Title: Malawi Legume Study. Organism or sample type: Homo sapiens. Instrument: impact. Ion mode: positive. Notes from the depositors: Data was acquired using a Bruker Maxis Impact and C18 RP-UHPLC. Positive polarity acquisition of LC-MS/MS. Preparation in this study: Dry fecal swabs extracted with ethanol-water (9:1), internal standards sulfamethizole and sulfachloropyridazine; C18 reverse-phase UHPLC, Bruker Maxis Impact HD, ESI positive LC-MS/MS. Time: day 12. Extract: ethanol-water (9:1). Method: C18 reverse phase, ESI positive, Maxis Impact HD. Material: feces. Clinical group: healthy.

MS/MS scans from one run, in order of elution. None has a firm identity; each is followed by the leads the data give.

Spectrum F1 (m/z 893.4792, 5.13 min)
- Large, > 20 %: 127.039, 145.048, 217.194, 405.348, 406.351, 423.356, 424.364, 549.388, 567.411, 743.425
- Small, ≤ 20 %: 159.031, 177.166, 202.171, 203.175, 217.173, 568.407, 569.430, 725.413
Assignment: No confident match or formula.

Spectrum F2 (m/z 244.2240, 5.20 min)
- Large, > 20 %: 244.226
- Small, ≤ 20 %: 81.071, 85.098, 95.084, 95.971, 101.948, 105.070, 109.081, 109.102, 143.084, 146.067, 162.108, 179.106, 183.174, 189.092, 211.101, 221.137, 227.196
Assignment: No annotation.

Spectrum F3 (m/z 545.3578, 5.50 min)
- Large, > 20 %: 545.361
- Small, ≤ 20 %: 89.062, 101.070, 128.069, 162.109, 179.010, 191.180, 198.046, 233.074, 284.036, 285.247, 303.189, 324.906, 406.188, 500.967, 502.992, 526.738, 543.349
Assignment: Fragments with one fitting formula: 101.070 C4H9N2O+.
